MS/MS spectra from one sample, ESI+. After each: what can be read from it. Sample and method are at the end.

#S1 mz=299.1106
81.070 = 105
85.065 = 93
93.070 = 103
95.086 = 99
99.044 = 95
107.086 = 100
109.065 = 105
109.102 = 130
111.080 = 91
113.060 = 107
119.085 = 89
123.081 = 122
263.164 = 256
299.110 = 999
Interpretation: Best ion formula, uncertain: C12H20NaO7+. tR 6.9 min.
Fragment ions: 81.070: C6H9+; 85.065: C5H9O+; 93.070: C7H9+; 95.086: C7H11+; 99.044: C5H7O2+; 107.086: C8H11+; 109.065: C7H9O+; 109.102: C8H13+; 111.080: C7H11O+; 113.060: C6H9O2+; 119.085: C9H11+; 123.081: C8H11O+; 299.110: C12H20NaO7+ precursor

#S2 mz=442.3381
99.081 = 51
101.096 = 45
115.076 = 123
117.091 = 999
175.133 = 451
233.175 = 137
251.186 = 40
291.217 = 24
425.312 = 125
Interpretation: Tentatively PPG (7), CC(O)COC(C)COC(C)COC(C)COC(C)COC(C)COC(C)CO (C21H44O8, [M+NH4]+). Class: Organooxygen compounds. tR 6.9 min.
Fragment ions: 99.081: C6H11O+; 101.096: C6H13O+; 115.076: C6H11O2+; 117.091: C6H13O2+; 175.133: C9H19O3+; 233.175: C12H25O4+; 251.186: C12H27O5+; 425.312: C21H45O8+ (loss of NH3)
Chance of each structure for C21H44O8 [M+NH4]+: 0.67 PPG (7), CC(O)COC(C)COC(C)COC(C)COC(C)COC(C)COC(C)CO; 0.04 CC(O)COCC(C)OCC(C)OCC(C)OCC(C)OCC(C)OCC(C)O; 0.29 other

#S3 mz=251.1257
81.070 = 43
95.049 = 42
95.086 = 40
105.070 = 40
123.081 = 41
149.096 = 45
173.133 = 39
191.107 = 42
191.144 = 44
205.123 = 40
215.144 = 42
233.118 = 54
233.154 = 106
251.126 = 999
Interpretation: Likely formula C12H20O4 ([M+Na]+, ion C12H20NaO4+). tR 7.0 min.
Fragment ions: 81.070: C6H9+; 95.049: C6H7O+; 95.086: C7H11+; 105.070: C8H9+; 123.081: C8H11O+; 149.096: C10H13O+; 191.107: C12H15O2+ (loss of H5NaO2); 251.126: C12H20NaO4+ precursor

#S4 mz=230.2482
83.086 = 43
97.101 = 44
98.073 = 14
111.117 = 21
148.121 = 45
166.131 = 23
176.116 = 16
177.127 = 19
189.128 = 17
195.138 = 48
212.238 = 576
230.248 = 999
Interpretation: Likely formula C14H31NO ([M+H]+, ion C14H32NO+). This scan alone may not settle the call. tR 7.0 min.
Fragment ions: 83.086: C6H11+; 97.101: C7H13+; 212.238: C14H30N+ (loss of H2O); 230.248: C14H32NO+ precursor

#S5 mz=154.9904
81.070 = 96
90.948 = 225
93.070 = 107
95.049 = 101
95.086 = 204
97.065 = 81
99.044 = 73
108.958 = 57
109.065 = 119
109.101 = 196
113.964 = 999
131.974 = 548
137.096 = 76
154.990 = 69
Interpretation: Reads as iron adduct ion (FeC4H7N2O+). tR 7.0 min.

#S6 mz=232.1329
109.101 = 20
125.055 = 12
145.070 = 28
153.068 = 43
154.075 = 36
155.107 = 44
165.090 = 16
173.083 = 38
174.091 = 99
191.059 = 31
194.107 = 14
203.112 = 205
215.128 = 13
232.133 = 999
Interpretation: Low-mass fragments fit 155.107 C9H15O2+, 109.101 C8H13+. No formula scored well. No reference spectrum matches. tR 7.0 min.

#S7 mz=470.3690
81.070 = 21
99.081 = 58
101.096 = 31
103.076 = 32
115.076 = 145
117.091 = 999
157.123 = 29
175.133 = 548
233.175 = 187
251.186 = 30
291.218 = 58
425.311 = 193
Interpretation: Likely formula C23H48O8 ([M+NH4]+, ion C23H52NO8+). This scan alone may not settle the call. tR 7.1 min.
Fragment ions: 99.081: C6H11O+; 115.076: C6H11O2+; 117.091: C6H13O2+; 175.133: C9H19O3+; 233.175: C12H25O4+; 425.311: C21H45O8+ (loss of C2H7N)
Chance of each structure for C23H48O8 [M+NH4]+: 0.19 CCOC(C)COC(C)COC(C)COC(C)COC(C)COC(C)COC(C)CO; 0.18 CCOCC(C)OCC(C)OCC(C)OCC(C)OCC(C)OCC(C)OCC(C)O; 0.63 other

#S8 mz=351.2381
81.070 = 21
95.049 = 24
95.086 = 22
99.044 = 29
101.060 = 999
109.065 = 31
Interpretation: Best ion formula, uncertain: C17H35O7+. The call may need more than this one scan. tR 7.1 min.
Fragment ions: 101.060: C5H9O2+

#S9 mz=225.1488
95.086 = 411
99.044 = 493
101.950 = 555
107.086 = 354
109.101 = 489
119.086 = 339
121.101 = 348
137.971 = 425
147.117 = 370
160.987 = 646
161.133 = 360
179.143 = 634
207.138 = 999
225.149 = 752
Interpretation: Likely formula C13H20O3 ([M+H]+, ion C13H21O3+). tR 7.1 min.
Fragment ions: 95.086: C7H11+; 99.044: C5H7O2+; 107.086: C8H11+; 109.101: C8H13+; 119.086: C9H11+; 121.101: C9H13+; 147.117: C11H15+ (loss of C2H6O3); 161.133: C12H17+ (loss of CH2O2 + H2O); 179.143: C12H19O+ (loss of CH2O2); 207.138: C13H19O2+ (loss of H2O); 225.149: C13H21O3+ precursor

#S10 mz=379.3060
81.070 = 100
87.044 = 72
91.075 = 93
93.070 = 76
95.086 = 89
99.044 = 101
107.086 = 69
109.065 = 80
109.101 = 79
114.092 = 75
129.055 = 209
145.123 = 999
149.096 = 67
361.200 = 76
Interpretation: Best ion formula, uncertain: C20H43O6+. The call may need more than this one scan. tR 7.2 min.
Fragment ions: 81.070: C6H9+; 87.044: C4H7O2+; 91.075: C4H11O2+; 93.070: C7H9+; 95.086: C7H11+; 99.044: C5H7O2+; 107.086: C8H11+; 109.065: C7H9O+; 109.101: C8H13+; 129.055: C6H9O3+; 145.123: C8H17O2+; 149.096: C10H13O+
Chance of each structure for C20H42O6 [M+H]+: 0.17 2-[2-[2-[2-(2-decoxyethoxy)ethoxy]ethoxy]ethoxy]ethanol, CCCCCCCCCCOCCOCCOCCOCCOCCO; 0.83 other

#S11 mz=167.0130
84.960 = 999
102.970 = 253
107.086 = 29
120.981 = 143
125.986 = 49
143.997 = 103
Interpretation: Reads as inorganic or metal-containing ion. tR 7.3 min.

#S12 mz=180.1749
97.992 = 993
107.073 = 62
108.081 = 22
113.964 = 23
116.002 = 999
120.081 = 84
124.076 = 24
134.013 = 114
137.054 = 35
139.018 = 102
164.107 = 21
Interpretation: Composition C12H22N+; not identified further. This scan alone may not settle the call. Much of the strong signal is not assigned to this ion. tR 7.4 min.

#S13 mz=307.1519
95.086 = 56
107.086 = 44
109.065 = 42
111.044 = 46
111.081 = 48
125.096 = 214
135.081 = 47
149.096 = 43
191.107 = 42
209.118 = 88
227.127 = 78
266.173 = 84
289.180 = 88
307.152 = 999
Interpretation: Best ion formula, uncertain: C15H24NaO5+. tR 7.4 min.
Fragment ions: 95.086: C7H11+; 107.086: C8H11+; 109.065: C7H9O+; 111.044: C6H7O2+; 111.081: C7H11O+; 125.096: C8H13O+; 135.081: C9H11O+; 149.096: C10H13O+; 191.107: C12H15O2+; 209.118: C12H17O3+ (loss of C3H7NaO2); 227.127: C12H19O4+ (loss of C3H5NaO); 307.152: C15H24NaO5+ precursor

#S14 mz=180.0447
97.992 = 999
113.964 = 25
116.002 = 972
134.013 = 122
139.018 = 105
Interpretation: Reads as calcium adduct ion (CaC6H10N3O+). tR 7.5 min.

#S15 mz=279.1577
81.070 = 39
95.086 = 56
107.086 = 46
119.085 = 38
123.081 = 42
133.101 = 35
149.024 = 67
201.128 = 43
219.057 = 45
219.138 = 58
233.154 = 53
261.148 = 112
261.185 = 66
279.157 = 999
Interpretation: Best ion formula, uncertain: C14H24NaO4+. tR 7.5 min.
Fragment ions: 81.070: C6H9+; 95.086: C7H11+; 107.086: C8H11+; 119.085: C9H11+; 123.081: C8H11O+; 133.101: C10H13+; 201.128: C14H17O+ (loss of H7NaO3); 219.138: C14H19O2+ (loss of H5NaO2); 279.157: C14H24NaO4+ precursor

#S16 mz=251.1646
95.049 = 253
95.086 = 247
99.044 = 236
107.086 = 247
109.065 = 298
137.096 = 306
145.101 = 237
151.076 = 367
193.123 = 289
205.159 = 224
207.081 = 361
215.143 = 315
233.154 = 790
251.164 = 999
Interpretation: Likely formula C15H22O3 ([M+H]+, ion C15H23O3+). tR 7.5 min.
Fragment ions: 95.049: C6H7O+; 95.086: C7H11+; 99.044: C5H7O2+; 107.086: C8H11+; 109.065: C7H9O+; 137.096: C9H13O+; 145.101: C11H13+; 151.076: C9H11O2+; 193.123: C12H17O2+ (loss of C3H6O); 205.159: C14H21O+ (loss of CH2O2); 215.143: C15H19O+ (loss of 2 H2O); 233.154: C15H21O2+ (loss of H2O); 251.164: C15H23O3+ precursor

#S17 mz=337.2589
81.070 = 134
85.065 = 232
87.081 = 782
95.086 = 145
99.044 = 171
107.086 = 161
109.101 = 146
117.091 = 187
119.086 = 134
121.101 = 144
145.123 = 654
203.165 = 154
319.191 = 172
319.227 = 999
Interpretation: Likely formula C17H36O6 ([M+H]+, ion C17H37O6+). This scan alone may not settle the call. tR 7.6 min.
Fragment ions: 81.070: C6H9+; 85.065: C5H9O+; 87.081: C5H11O+; 95.086: C7H11+; 99.044: C5H7O2+; 107.086: C8H11+; 109.101: C8H13+; 117.091: C6H13O2+; 119.086: C9H11+; 121.101: C9H13+; 145.123: C8H17O2+; 203.165: C11H23O3+
Chance of each structure for C17H36O6 [M+H]+: 0.30 CCOCC(C)OCC(C)OCC(C)OCC(C)OCC(C)O; 0.07 CCOC(C)COC(C)COC(C)COC(C)COC(C)CO; 0.63 other

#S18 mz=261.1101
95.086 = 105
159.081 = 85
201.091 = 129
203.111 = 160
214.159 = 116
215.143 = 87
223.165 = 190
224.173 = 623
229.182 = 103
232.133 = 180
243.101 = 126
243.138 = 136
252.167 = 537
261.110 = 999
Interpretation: Best ion formula, uncertain: C13H18NaO4+. This scan alone may not settle the call. tR 7.6 min.

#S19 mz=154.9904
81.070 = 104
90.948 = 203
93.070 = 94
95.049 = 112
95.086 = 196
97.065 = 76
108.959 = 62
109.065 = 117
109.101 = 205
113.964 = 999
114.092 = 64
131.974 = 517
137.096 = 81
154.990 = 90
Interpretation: Reads as iron adduct ion (FeC4H7N2O+). tR 7.6 min.

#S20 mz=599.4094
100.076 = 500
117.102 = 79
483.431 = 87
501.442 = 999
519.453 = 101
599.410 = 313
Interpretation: Likely formula C32H58N2O6S ([M+H]+, ion C32H59N2O6S+). Class: Steroids and steroid derivatives. tR 7.6 min.
Fragment ions: 100.076: C5H10NO+; 117.102: C5H13N2O+; 501.442: C32H57N2O2+ (loss of H2O4S); 519.453: C32H59N2O3+ (loss of SO3); 599.410: C32H59N2O6S+ precursor
Chance of each structure for C32H58N2O6S [M+H]+: 0.14 CC(=O)NCCCNC1CCC2(C)C(C1)CC(O)C1C2CCC2(C)C(C(C)CCC(OS(=O)(=O)O)C(C)C)CCC12 (in silico); 0.86 other

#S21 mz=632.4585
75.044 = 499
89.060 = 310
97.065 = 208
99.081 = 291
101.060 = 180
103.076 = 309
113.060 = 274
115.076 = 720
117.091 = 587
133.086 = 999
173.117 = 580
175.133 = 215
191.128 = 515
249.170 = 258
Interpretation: [M+NH4]+ of C30H62O12; a weak lead is CC(O)COC(C)COC(C)COC(COCC(C)OCC(C)OC(C)CO)COCC(C)OCC(C)OC(C)CO or something close to it. tR 7.7 min.
Fragment ions: 75.044: C3H7O2+; 89.060: C4H9O2+; 97.065: C6H9O+; 99.081: C6H11O+; 101.060: C5H9O2+; 103.076: C5H11O2+; 113.060: C6H9O2+; 115.076: C6H11O2+; 117.091: C6H13O2+; 133.086: C6H13O3+; 173.117: C9H17O3+; 175.133: C9H19O3+; 191.128: C9H19O4+; 249.170: C12H25O5+

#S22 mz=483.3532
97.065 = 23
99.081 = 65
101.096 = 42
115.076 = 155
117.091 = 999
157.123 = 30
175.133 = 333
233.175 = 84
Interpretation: Tentatively PPG (8), CC(O)COC(C)COC(C)COC(C)COC(C)COC(C)COC(C)COC(C)CO (C24H50O9, [M+H]+). Class: Organooxygen compounds. tR 7.7 min.
Fragment ions: 99.081: C6H11O+; 101.096: C6H13O+; 115.076: C6H11O2+; 117.091: C6H13O2+; 175.133: C9H19O3+; 233.175: C12H25O4+
Chance of each structure for C24H50O9 [M+H]+: 0.63 PPG (8), CC(O)COC(C)COC(C)COC(C)COC(C)COC(C)COC(C)COC(C)CO; 0.06 CC(O)COC(C)COC(C)COC(C)COCC(C)OCC(C)OCC(C)OCC(C)O; 0.06 OCCCOCCCOCCCOCCCOCCCOCCCOCCCOCCCO; 0.25 other

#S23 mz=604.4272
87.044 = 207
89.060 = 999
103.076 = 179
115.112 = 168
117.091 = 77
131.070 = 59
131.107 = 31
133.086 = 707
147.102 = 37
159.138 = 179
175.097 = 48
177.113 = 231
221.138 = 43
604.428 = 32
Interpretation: Likely formula C28H58O12 ([M+NH4]+, ion C28H62NO12+). Class: Organooxygen compounds. tR 7.7 min.
Fragment ions: 87.044: C4H7O2+; 89.060: C4H9O2+; 103.076: C5H11O2+; 115.112: C7H15O+; 117.091: C6H13O2+; 131.070: C6H11O3+; 133.086: C6H13O3+; 159.138: C9H19O2+; 175.097: C8H15O4+; 177.113: C8H17O4+; 604.428: C28H62NO12+ precursor
Chance of each structure for C28H58O12 [M+NH4]+: 0.09 CC(CO)OCC(C)OCC(C)OCC(C)OCC(C)OCC(C)OCCOCCOCCOCCOCCO (in silico); 0.04 CC(O)COC(C)COC(C)COC(C)COC(C)COC(C)COCCOCCOCCOCCOCCO (in silico); 0.87 other

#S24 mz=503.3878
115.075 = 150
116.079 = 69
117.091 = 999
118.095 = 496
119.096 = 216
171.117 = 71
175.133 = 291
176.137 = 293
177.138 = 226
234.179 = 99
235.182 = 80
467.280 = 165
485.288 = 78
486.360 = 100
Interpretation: Losses from the precursor: NH3 to 486.360. Low-mass fragments fit 171.117 C13H15+, 117.091 C6H13O2+, 115.075 C6H11O2+. No formula scored well. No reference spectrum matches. tR 7.7 min.

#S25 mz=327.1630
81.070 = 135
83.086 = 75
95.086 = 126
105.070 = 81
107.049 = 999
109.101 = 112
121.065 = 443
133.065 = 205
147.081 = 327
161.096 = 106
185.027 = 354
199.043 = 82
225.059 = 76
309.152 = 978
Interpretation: Best ion formula, uncertain: C17H27O4S+. tR 7.8 min.
Fragment ions: 81.070: C6H9+; 83.086: C6H11+; 95.086: C7H11+; 105.070: C8H9+; 107.049: C7H7O+; 109.101: C8H13+; 121.065: C8H9O+; 133.065: C9H9O+; 147.081: C10H11O+; 161.096: C11H13O+; 185.027: C8H9O3S+; 199.043: C9H11O3S+; 225.059: C11H13O3S+; 309.152: C17H25O3S+ (loss of H2O)

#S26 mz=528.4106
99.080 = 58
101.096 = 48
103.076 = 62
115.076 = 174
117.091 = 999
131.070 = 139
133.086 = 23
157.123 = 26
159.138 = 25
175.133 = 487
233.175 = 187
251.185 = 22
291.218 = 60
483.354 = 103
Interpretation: Likely formula C26H54O9 ([M+NH4]+, ion C26H58NO9+). Class: Organooxygen compounds. tR 7.8 min.
Fragment ions: 99.080: C6H11O+; 101.096: C6H13O+; 103.076: C5H11O2+; 115.076: C6H11O2+; 117.091: C6H13O2+; 131.070: C6H11O3+; 175.133: C9H19O3+; 233.175: C12H25O4+; 483.354: C24H51O9+ (loss of C2H7N)
Chance of each structure for C26H54O9 [M+NH4]+: 0.24 CCOCC(C)OCC(C)OCC(C)OCC(C)OCC(C)OCC(C)OCC(C)OCC(C)O; 0.15 CCOC(C)COC(C)COC(C)COC(C)COC(C)COC(C)COC(C)COC(C)CO; 0.61 other

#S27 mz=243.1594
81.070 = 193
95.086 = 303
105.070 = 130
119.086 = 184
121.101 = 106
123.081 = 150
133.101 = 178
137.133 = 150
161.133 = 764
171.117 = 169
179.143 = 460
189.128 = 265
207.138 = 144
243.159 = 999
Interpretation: Likely formula C13H22O4 ([M+H]+, ion C13H23O4+). Class: Fatty Acyls. tR 7.8 min.
Fragment ions: 81.070: C6H9+; 95.086: C7H11+; 105.070: C8H9+; 119.086: C9H11+; 121.101: C9H13+; 123.081: C8H11O+; 133.101: C10H13+; 137.133: C10H17+; 161.133: C12H17+ (loss of CH6O4); 171.117: C13H15+ (loss of H8O4); 179.143: C12H19O+ (loss of CH2O2 + H2O); 189.128: C13H17O+ (loss of 3 H2O); 207.138: C13H19O2+ (loss of 2 H2O); 243.159: C13H23O4+ precursor

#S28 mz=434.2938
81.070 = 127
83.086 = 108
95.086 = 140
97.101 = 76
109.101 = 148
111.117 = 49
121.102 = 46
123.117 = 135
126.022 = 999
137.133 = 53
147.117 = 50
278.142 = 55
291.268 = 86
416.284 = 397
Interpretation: A weak lead: FA 20:1;O amide of taurine, C22H43NO5S, [M+H]+. tR 7.9 min.
Fragment ions: 81.070: C6H9+; 83.086: C6H11+; 95.086: C7H11+; 97.101: C7H13+; 109.101: C8H13+; 111.117: C8H15+; 121.102: C9H13+; 123.117: C9H15+; 126.022: C2H8NO3S+; 137.133: C10H17+; 147.117: C11H15+; 278.142: C12H24NO4S+; 291.268: C20H35O+; 416.284: C22H42NO4S+ (loss of H2O)

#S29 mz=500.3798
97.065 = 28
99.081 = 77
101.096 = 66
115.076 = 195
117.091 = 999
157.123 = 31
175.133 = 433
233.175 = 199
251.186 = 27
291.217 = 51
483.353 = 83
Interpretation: [M+NH4]+ of C24H50O9, probably PPG (8), CC(O)COC(C)COC(C)COC(C)COC(C)COC(C)COC(C)COC(C)CO. Class: Organooxygen compounds. tR 7.9 min.
Fragment ions: 99.081: C6H11O+; 101.096: C6H13O+; 115.076: C6H11O2+; 117.091: C6H13O2+; 175.133: C9H19O3+; 233.175: C12H25O4+; 483.353: C24H51O9+ (loss of NH3)
Chance of each structure for C24H50O9 [M+NH4]+: 0.77 PPG (8), CC(O)COC(C)COC(C)COC(C)COC(C)COC(C)COC(C)COC(C)CO; 0.05 OCCCOCCCOCCCOCCCOCCCOCCCOCCCOCCCO; 0.04 CC(O)COC(C)COC(C)COC(C)COCC(C)OCC(C)OCC(C)OCC(C)O; 0.14 other

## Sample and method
Source given for the study: environmental samples
Instrument: Q Exactive
Preparation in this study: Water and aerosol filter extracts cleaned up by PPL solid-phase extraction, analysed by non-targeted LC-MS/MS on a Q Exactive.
Material: aerosol filter extract
Project: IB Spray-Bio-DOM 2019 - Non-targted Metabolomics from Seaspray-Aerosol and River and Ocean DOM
